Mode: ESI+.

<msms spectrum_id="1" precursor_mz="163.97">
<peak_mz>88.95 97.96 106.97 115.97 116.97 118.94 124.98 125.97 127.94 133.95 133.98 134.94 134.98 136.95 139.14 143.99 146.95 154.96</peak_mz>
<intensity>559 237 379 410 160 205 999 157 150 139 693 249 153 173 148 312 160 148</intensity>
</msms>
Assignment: Reads as inorganic or metal-containing ion. Estimated probability 0.80. Observed at 1.6 min.

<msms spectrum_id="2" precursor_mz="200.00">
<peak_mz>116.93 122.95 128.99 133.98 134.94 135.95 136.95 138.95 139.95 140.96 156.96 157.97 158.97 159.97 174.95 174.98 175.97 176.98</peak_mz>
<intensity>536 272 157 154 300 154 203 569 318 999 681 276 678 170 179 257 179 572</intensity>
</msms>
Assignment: Reads as inorganic or metal-containing ion. A better scan would help confirm this. Estimated probability 0.74. Observed at 1.6 min.

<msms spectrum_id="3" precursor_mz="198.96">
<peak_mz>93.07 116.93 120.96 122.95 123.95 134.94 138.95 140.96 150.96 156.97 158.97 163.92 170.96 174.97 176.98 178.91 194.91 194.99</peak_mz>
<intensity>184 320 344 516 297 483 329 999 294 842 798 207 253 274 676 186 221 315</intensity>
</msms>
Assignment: Reads as inorganic or metal-containing ion. Estimated probability 0.80. Observed at 1.6 min.

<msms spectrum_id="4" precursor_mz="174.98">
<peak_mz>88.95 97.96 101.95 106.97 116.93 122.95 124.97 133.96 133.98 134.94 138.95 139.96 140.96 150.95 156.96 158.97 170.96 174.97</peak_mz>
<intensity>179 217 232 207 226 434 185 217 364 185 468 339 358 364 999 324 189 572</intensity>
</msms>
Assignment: Reads as inorganic or metal-containing ion. A better scan would help confirm this. Estimated probability 0.67. Observed at 1.7 min.

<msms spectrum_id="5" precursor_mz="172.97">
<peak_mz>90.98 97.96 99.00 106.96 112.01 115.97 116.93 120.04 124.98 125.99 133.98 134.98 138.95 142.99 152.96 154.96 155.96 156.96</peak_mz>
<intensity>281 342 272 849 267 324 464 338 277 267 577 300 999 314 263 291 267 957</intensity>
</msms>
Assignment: Reads as inorganic or metal-containing ion. A better scan would help confirm this. Estimated probability 0.78. Observed at 1.9 min.

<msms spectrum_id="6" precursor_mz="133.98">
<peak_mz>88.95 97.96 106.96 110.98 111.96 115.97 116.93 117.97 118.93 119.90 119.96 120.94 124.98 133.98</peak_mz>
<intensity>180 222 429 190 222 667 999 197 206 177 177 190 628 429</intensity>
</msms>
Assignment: Reads as inorganic or metal-containing ion. Estimated probability 0.80. Observed at 2.0 min.

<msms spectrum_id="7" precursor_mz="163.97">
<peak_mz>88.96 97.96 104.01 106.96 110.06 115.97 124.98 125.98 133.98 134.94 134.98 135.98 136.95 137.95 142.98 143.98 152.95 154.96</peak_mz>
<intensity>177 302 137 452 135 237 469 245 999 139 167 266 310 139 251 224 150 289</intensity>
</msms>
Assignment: Reads as inorganic or metal-containing ion. A better scan would help confirm this. Estimated probability 0.76. Observed at 2.2 min.

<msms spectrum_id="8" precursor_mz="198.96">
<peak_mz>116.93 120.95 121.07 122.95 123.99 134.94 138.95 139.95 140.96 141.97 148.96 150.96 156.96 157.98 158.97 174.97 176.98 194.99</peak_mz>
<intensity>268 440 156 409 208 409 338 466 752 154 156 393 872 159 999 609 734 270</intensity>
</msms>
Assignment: Reads as inorganic or metal-containing ion. A better scan would help confirm this. Estimated probability 0.66. Observed at 2.2 min.

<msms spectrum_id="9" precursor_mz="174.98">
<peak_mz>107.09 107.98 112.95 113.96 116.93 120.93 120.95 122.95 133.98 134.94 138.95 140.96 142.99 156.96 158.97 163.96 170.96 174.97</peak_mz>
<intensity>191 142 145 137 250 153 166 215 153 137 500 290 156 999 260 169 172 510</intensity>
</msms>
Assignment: Reads as inorganic or metal-containing ion. A better scan would help confirm this. Estimated probability 0.67. Observed at 2.3 min.

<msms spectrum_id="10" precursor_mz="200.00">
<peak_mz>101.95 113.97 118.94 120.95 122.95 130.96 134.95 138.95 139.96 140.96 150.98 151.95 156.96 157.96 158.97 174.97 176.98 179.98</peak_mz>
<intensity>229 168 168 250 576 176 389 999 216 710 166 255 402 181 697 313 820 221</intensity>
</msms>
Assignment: Reads as inorganic or metal-containing ion. A better scan would help confirm this. Estimated probability 0.73. Observed at 2.4 min.

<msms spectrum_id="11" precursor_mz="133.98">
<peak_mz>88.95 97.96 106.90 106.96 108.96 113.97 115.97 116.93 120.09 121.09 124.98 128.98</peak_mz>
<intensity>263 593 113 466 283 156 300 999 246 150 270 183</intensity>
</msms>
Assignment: Reads as inorganic or metal-containing ion. Estimated probability 0.80. Observed at 2.6 min.

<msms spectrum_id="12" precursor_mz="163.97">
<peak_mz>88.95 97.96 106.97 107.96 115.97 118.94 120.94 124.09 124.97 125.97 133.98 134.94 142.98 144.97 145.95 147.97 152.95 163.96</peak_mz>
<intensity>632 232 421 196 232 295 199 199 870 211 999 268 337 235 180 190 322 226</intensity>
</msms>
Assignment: Reads as inorganic or metal-containing ion. A better scan would help confirm this. Estimated probability 0.77. Observed at 2.7 min.

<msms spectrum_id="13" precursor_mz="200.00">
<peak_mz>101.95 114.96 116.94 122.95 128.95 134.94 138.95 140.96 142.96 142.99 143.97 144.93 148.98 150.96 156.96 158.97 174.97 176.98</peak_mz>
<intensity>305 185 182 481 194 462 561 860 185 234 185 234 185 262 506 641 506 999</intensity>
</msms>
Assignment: Reads as inorganic or metal-containing ion. A better scan would help confirm this. Estimated probability 0.78. Observed at 3.2 min.

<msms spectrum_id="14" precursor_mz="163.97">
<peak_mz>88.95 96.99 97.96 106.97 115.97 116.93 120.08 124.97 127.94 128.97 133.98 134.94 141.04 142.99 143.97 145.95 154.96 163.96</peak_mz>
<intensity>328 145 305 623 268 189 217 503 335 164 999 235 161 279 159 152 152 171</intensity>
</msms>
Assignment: Reads as inorganic or metal-containing ion. A better scan would help confirm this. Estimated probability 0.71. Observed at 3.2 min.

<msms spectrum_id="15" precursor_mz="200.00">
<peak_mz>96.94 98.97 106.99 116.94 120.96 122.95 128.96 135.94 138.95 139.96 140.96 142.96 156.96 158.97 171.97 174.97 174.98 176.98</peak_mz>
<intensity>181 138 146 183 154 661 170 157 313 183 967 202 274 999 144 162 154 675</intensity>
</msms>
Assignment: Reads as inorganic or metal-containing ion. A better scan would help confirm this. Estimated probability 0.78. Observed at 3.8 min.

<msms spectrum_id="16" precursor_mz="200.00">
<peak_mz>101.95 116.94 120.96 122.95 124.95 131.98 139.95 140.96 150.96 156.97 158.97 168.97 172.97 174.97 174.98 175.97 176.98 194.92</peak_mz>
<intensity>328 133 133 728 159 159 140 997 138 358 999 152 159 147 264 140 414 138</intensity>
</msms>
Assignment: Reads as inorganic or metal-containing ion. A better scan would help confirm this. Estimated probability 0.77. Observed at 4.3 min.

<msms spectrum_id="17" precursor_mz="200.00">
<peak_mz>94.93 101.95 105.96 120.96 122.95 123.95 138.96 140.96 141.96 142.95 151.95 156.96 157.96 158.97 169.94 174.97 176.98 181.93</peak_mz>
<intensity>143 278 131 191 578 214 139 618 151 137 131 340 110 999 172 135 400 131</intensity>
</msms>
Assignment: Reads as inorganic or metal-containing ion. A better scan would help confirm this. Estimated probability 0.78. Observed at 4.8 min.

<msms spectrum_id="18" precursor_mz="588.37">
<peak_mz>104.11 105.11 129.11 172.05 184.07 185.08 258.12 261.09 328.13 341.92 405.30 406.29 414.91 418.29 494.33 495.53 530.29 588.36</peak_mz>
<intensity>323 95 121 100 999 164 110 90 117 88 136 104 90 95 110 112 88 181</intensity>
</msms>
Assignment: Best ion formula, uncertain: C30H55NO8P+. A better scan would help confirm this. Estimated probability 0.71. Observed at 5.1 min.

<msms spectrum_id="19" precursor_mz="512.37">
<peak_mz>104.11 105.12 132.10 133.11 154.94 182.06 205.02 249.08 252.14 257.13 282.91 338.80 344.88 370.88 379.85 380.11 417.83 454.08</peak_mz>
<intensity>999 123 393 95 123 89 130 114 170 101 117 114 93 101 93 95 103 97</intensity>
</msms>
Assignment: Best ion formula, uncertain: C28H50NO7+. A better scan would help confirm this. Observed at 6.0 min.

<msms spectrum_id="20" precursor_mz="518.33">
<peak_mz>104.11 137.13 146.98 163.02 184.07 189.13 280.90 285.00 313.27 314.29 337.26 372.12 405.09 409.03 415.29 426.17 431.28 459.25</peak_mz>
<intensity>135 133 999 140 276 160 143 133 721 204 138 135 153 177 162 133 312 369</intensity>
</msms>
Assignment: A weak lead: LPC 16:0, C24H50NO7P, [M+Na]+. A better scan would help confirm this. Estimated probability 0.56. Observed at 6.1 min.

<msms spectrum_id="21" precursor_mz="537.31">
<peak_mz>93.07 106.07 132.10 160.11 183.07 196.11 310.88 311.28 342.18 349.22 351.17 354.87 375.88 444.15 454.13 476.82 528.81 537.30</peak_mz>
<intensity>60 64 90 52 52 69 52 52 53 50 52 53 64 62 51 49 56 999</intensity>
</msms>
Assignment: Best ion formula, uncertain: C24H52NaO7P2+. This ion alone may not settle the call. Observed at 6.2 min.

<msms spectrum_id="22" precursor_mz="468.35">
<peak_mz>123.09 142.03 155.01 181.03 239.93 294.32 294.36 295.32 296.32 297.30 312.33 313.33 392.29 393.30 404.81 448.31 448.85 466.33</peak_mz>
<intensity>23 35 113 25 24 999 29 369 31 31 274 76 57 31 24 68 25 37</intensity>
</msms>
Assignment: Likely the lipid LPE O-18:0 (C23H50NO6P, [M+H]+). Estimated probability 0.86. Observed at 6.9 min.

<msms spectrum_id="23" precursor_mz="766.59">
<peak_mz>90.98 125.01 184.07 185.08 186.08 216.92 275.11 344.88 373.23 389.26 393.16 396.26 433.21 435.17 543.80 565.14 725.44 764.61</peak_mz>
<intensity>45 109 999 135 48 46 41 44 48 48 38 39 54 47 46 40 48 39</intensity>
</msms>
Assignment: Best ion formula, uncertain: C44H81NO7P+. A better scan would help confirm this. Estimated probability 0.69. Observed at 7.8 min.

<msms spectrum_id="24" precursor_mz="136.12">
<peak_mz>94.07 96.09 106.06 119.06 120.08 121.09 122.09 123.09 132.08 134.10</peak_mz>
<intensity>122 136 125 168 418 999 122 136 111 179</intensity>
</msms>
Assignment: Best ion formula, uncertain: C9H14N+. Observed at 8.2 min.

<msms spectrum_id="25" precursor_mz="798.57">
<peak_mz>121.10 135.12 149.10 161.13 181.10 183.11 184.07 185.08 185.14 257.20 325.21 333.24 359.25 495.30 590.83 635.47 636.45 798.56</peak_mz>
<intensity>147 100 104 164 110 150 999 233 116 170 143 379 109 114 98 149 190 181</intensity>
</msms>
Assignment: Best ion formula, uncertain: C44H81NO9P+. A better scan would help confirm this. Estimated probability 0.70. Observed at 8.6 min.

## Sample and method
Source: Acropora yongei
Mass spectrometer: maXis
Run details: material: coral tissue extract; method: C18 UPLC, positive ESI, maXis Q-TOF; extract: 70% methanol
Data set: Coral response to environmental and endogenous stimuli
